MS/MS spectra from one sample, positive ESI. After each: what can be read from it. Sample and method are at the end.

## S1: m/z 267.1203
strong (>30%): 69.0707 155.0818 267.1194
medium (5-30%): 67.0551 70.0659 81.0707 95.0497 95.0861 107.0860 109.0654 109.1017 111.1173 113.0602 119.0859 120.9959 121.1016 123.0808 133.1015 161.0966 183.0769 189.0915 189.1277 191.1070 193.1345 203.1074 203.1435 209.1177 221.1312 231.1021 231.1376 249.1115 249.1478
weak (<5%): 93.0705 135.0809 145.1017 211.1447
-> Precursor loses H2O to 249.1115. Fragments with one fitting formula: 123.0808 C8H11O+, 121.1016 C9H13+, 113.0602 C6H9O2+, 111.1173 C8H15+, 109.1017 C8H13+, 109.0654 C7H9O+, 107.0860 C8H11+, 95.0861 C7H11+, 95.0497 C6H7O+, 81.0707 C6H9+, 70.0659 C4H8N+, 69.0707 C5H9+, 67.0551 C5H7+. Commonly read as 70.0659 (proline immonium), though other structures fit. Retention time: 11.3 min.

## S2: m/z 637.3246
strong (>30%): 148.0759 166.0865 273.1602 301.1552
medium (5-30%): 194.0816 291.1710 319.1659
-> Ion formula probably C34H45N4O8+. Retention time: 11.3 min.
Fragment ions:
- 148.0759 = C9H10NO+
- 166.0865 = C9H12NO2+
- 194.0816 = C10H12NO3+
- 273.1602 = C16H21N2O2+
- 291.1710 = C16H23N2O3+
- 301.1552 = C17H21N2O3+
- 319.1659 = C17H23N2O4+

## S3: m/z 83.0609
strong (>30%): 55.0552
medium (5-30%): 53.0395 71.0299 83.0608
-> Ion C4H7N2+, likely [M+H]+ of C4H6N2; structure open. Retention time: 11.4 min.

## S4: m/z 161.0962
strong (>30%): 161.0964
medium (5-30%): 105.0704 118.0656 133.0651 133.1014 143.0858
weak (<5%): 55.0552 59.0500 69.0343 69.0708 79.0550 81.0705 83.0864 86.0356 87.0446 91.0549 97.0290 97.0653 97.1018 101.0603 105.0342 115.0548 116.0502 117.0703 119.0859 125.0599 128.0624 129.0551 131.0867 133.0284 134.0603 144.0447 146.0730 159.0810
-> Ion formula probably C11H13O+. Retention time: 11.3 min.
Fragment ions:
- 55.0552 = C4H7+
- 59.0500 = C3H7O+
- 69.0343 = C4H5O+ loss of C7H8
- 69.0708 = C5H9+ loss of C6H4O
- 79.0550 = C6H7+ loss of C5H6O
- 81.0705 = C6H9+ loss of C5H4O
- 91.0549 = C7H7+ loss of C4H6O
- 97.0653 = C6H9O+ loss of C5H4
- 105.0342 = C7H5O+ loss of C4H8
- 105.0704 = C8H9+ loss of C3H4O
- 115.0548 = C9H7+ loss of C2H6O
- 117.0703 = C9H9+ loss of C2H4O
- 119.0859 = C9H11+ loss of C2H2O
- 128.0624 = C10H8+•
- 133.0651 = C9H9O+ loss of C2H4
- 133.1014 = C10H13+ loss of CO
- 143.0858 = C11H11+ loss of H2O
- 161.0964 = precursor

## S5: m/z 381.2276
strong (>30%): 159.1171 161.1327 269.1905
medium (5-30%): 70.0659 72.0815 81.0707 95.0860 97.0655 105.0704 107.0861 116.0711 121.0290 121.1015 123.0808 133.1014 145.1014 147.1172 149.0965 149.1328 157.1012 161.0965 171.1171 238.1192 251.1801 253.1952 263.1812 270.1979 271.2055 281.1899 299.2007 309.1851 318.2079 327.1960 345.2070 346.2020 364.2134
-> Precursor loses 3 H2O to 327.1960. Fragments with one fitting formula: 171.1171 C13H15+, 161.1327 C12H17+, 159.1171 C12H15+, 157.1012 C12H13+, 149.1328 C11H17+, 147.1172 C11H15+, 145.1014 C11H13+, 133.1014 C10H13+, 123.0808 C8H11O+, 121.1015 C9H13+, 116.0711 C5H10NO2+, 107.0861 C8H11+, 105.0704 C8H9+, 97.0655 C6H9O+, 95.0860 C7H11+, 81.0707 C6H9+, 72.0815 C4H10N+, 70.0659 C4H8N+. Retention time: 11.4 min.

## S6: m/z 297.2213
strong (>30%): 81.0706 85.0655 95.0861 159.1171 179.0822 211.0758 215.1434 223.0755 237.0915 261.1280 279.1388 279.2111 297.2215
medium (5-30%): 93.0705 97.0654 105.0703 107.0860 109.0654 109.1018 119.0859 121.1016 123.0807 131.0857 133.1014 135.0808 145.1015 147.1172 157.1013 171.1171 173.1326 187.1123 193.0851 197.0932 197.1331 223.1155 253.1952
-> Ion formula probably C21H29O+. Retention time: 11.4 min.
Fragment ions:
- 81.0706 = C6H9+
- 85.0655 = C5H9O+
- 93.0705 = C7H9+
- 95.0861 = C7H11+
- 97.0654 = C6H9O+
- 105.0703 = C8H9+
- 107.0860 = C8H11+
- 109.0654 = C7H9O+
- 109.1018 = C8H13+
- 119.0859 = C9H11+
- 121.1016 = C9H13+
- 123.0807 = C8H11O+
- 131.0857 = C10H11+
- 133.1014 = C10H13+
- 135.0808 = C9H11O+
- 145.1015 = C11H13+
- 147.1172 = C11H15+
- 157.1013 = C12H13+
- 159.1171 = C12H15+
- 171.1171 = C13H15+
- 173.1326 = C13H17+
- 187.1123 = C13H15O+
- 197.1331 = C15H17+
- 215.1434 = C15H19O+ loss of C6H10
- 253.1952 = C19H25+ loss of C2H4O
- 279.2111 = C21H27+ loss of H2O
- 297.2215 = precursor
Structure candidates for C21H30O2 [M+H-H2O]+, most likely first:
- progesterone, CC(=O)C1CCC2C3CCC4=CC(=O)CCC4(C)C3CCC12C 0.09
- CC(=O)C1CCC2C(C=CC3=C(C)CCC(O)C3)=CCCC12C 0.05
- other 0.86

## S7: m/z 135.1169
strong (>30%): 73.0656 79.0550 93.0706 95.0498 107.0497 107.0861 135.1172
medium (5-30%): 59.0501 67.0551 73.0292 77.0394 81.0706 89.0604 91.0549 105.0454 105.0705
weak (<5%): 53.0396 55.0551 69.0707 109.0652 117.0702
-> Composition C10H15+; not identified further. Retention time: 11.4 min.

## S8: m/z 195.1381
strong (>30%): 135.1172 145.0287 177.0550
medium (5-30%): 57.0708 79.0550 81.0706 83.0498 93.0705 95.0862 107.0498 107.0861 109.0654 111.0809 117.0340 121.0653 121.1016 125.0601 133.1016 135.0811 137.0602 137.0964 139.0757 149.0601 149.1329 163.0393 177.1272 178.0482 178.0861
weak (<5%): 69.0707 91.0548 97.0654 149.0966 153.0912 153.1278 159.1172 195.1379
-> Composition C12H19O2+; not identified further. Much of the strong signal is not assigned to this ion. Retention time: 11.5 min.

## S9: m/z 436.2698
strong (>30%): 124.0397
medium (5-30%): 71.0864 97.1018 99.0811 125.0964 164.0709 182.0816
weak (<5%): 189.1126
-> Ion formula probably C24H38NO6+. Retention time: 11.4 min.
Fragment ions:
- 71.0864 = C5H11+
- 97.1018 = C7H13+
- 99.0811 = C6H11O+
- 124.0397 = C6H6NO2+
- 125.0964 = C8H13O+
- 164.0709 = C9H10NO2+
- 182.0816 = C9H12NO3+

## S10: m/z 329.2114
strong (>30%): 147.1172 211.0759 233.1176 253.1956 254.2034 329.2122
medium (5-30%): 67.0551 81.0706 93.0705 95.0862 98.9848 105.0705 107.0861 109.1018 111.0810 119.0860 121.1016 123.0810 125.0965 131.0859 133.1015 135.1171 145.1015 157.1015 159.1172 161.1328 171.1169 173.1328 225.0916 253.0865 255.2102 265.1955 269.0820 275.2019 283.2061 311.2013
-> Composition C21H29O3+; not identified further. Retention time: 11.4 min.
Fragment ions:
- 67.0551 = C5H7+
- 81.0706 = C6H9+
- 93.0705 = C7H9+
- 95.0862 = C7H11+
- 105.0705 = C8H9+
- 107.0861 = C8H11+
- 109.1018 = C8H13+
- 111.0810 = C7H11O+
- 119.0860 = C9H11+
- 121.1016 = C9H13+
- 123.0810 = C8H11O+
- 125.0965 = C8H13O+
- 131.0859 = C10H11+
- 133.1015 = C10H13+
- 135.1171 = C10H15+
- 145.1015 = C11H13+
- 147.1172 = C11H15+
- 157.1015 = C12H13+
- 159.1172 = C12H15+
- 161.1328 = C12H17+
- 171.1169 = C13H15+
- 173.1328 = C13H17+
- 233.1176 = C14H17O3+ loss of C7H12
- 253.1956 = C19H25+ loss of C2H4O3
- 254.2034 = C19H26+•
- 265.1955 = C20H25+ loss of CH2O2 + H2O
- 275.2019 = C18H27O2+ loss of C3H2O
- 283.2061 = C20H27O+ loss of CH2O2
- 311.2013 = C21H27O2+ loss of H2O
- 329.2122 = precursor
Structure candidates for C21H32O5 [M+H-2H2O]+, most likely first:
- Tetrahydrocortisone, CC12CCC(O)CC1CCC1C2C(=O)CC2(C)C1CCC2(O)C(=O)CO 0.14
- other 0.86

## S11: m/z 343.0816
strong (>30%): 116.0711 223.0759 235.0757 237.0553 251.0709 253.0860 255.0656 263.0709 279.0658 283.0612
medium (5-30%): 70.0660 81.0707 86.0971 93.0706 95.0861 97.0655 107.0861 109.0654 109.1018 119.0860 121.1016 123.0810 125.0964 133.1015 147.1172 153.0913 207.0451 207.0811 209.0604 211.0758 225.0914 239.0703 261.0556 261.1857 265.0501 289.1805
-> Precursor loses C2H4O2 to 283.0612, CH2O2 + H2O to 279.0658. Fragments with one fitting formula: 133.1015 C10H13+, 123.0810 C8H11O+, 121.1016 C9H13+, 119.0860 C9H11+, 116.0711 C5H10NO2+, 109.1018 C8H13+, 109.0654 C7H9O+, 107.0861 C8H11+, 97.0655 C6H9O+, 95.0861 C7H11+, 93.0706 C7H9+, 86.0971 C5H12N+, 81.0707 C6H9+, 70.0660 C4H8N+. Commonly read as 86.0971 (leucine or isoleucine immonium), 70.0660 (proline immonium), though other structures fit. Retention time: 11.3 min.

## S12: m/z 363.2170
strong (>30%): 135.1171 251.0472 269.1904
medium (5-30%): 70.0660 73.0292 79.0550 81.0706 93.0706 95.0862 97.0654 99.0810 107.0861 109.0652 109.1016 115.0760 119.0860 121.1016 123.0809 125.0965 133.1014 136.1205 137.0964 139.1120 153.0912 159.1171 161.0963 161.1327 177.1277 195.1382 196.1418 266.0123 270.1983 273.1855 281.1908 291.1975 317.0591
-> Fragments with one fitting formula: 161.1327 C12H17+, 159.1171 C12H15+, 135.1171 C10H15+, 133.1014 C10H13+, 125.0965 C8H13O+, 123.0809 C8H11O+, 121.1016 C9H13+, 119.0860 C9H11+, 115.0760 C6H11O2+, 109.1016 C8H13+, 109.0652 C7H9O+, 107.0861 C8H11+, 99.0810 C6H11O+, 97.0654 C6H9O+, 95.0862 C7H11+, 93.0706 C7H9+, 81.0706 C6H9+, 79.0550 C6H7+, 73.0292 C3H5O2+, 70.0660 C4H8N+. Commonly read as 70.0660 (proline immonium), though other structures fit. Retention time: 11.4 min.

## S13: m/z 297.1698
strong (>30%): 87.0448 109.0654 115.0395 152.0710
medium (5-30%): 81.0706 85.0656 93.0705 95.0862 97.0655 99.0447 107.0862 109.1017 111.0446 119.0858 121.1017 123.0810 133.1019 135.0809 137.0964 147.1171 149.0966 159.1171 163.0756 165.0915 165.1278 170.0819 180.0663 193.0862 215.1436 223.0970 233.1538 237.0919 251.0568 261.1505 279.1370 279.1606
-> Ion formula probably C16H25O5+. A better scan would help confirm this. Retention time: 11.5 min.
Fragment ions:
- 81.0706 = C6H9+
- 85.0656 = C5H9O+
- 87.0448 = C4H7O2+
- 93.0705 = C7H9+
- 95.0862 = C7H11+
- 97.0655 = C6H9O+
- 99.0447 = C5H7O2+
- 107.0862 = C8H11+
- 109.0654 = C7H9O+
- 109.1017 = C8H13+
- 111.0446 = C6H7O2+
- 115.0395 = C5H7O3+
- 119.0858 = C9H11+
- 121.1017 = C9H13+
- 123.0810 = C8H11O+
- 133.1019 = C10H13+
- 135.0809 = C9H11O+
- 137.0964 = C9H13O+
- 147.1171 = C11H15+
- 149.0966 = C10H13O+
- 159.1171 = C12H15+
- 163.0756 = C10H11O2+
- 165.0915 = C10H13O2+
- 165.1278 = C11H17O+
- 193.0862 = C11H13O3+
- 215.1436 = C15H19O+ loss of CH6O4
- 223.0970 = C12H15O4+ loss of C4H10O
- 233.1538 = C15H21O2+ loss of CH2O2 + H2O
- 261.1505 = C16H21O3+ loss of 2 H2O
- 279.1606 = C16H23O4+ loss of H2O

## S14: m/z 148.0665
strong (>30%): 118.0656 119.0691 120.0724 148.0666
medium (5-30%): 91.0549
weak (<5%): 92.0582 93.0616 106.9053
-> Precursor loses CO to 120.0724. Retention time: 11.5 min.

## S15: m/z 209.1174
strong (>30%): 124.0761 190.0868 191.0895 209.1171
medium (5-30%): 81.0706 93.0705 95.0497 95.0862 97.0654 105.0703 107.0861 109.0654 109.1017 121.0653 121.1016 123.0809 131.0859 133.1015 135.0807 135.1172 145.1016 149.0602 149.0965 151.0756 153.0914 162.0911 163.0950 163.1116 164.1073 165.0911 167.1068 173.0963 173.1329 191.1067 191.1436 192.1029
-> Composition C12H17O3+; not identified further. A better scan would help confirm this. Retention time: 11.4 min.
Fragment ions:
- 81.0706 = C6H9+
- 93.0705 = C7H9+
- 95.0497 = C6H7O+
- 95.0862 = C7H11+
- 97.0654 = C6H9O+
- 105.0703 = C8H9+
- 107.0861 = C8H11+
- 109.0654 = C7H9O+
- 109.1017 = C8H13+
- 121.0653 = C8H9O+ loss of C4H8O2
- 121.1016 = C9H13+ loss of C3H4O3
- 123.0809 = C8H11O+ loss of C4H6O2
- 131.0859 = C10H11+ loss of C2H6O3
- 133.1015 = C10H13+ loss of C2H4O3
- 135.0807 = C9H11O+ loss of C3H6O2
- 135.1172 = C10H15+ loss of C2H2O3
- 145.1016 = C11H13+ loss of CH2O2 + H2O
- 149.0602 = C9H9O2+ loss of C3H8O
- 149.0965 = C10H13O+ loss of C2H4O2
- 151.0756 = C9H11O2+ loss of C3H6O
- 153.0914 = C9H13O2+ loss of C3H4O
- 163.1116 = C11H15O+ loss of CH2O2
- 165.0911 = C10H13O2+ loss of C2H4O
- 167.1068 = C10H15O2+ loss of C2H2O
- 173.0963 = C12H13O+ loss of 2 H2O
- 191.1067 = C12H15O2+ loss of H2O
- 209.1171 = precursor

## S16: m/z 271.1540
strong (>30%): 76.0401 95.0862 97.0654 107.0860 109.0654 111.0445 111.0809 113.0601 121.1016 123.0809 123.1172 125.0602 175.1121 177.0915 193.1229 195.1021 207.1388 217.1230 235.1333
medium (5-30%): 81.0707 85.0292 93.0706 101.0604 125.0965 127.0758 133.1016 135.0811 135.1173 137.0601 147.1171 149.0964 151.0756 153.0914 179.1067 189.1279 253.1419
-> Ion formula probably C14H23O5+. Retention time: 11.5 min.
Fragment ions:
- 81.0707 = C6H9+
- 85.0292 = C4H5O2+
- 93.0706 = C7H9+
- 95.0862 = C7H11+
- 97.0654 = C6H9O+
- 101.0604 = C5H9O2+
- 107.0860 = C8H11+
- 109.0654 = C7H9O+
- 111.0445 = C6H7O2+
- 111.0809 = C7H11O+
- 113.0601 = C6H9O2+
- 121.1016 = C9H13+
- 123.0809 = C8H11O+
- 123.1172 = C9H15+
- 125.0602 = C7H9O2+
- 125.0965 = C8H13O+
- 127.0758 = C7H11O2+
- 133.1016 = C10H13+
- 135.0811 = C9H11O+
- 135.1173 = C10H15+
- 137.0601 = C8H9O2+
- 147.1171 = C11H15+
- 149.0964 = C10H13O+
- 151.0756 = C9H11O2+
- 153.0914 = C9H13O2+
- 175.1121 = C12H15O+ loss of C2H8O4
- 177.0915 = C11H13O2+ loss of C3H10O3
- 179.1067 = C11H15O2+ loss of C3H8O3
- 189.1279 = C13H17O+ loss of CH6O4
- 193.1229 = C12H17O2+ loss of C2H6O3
- 195.1021 = C11H15O3+ loss of C3H8O2
- 207.1388 = C13H19O2+ loss of CH2O2 + H2O
- 217.1230 = C14H17O2+ loss of 3 H2O
- 235.1333 = C14H19O3+ loss of 2 H2O

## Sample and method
Source: Mus musculus
Acquired on: Q-Exactive
Study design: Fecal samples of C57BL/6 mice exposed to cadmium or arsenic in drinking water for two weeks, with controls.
Sample metadata: medium: drinking water; method: nanoLC Q-Exactive positive DDA; strain: C57BL/6; time: 2 weeks exposure; material: feces
Title: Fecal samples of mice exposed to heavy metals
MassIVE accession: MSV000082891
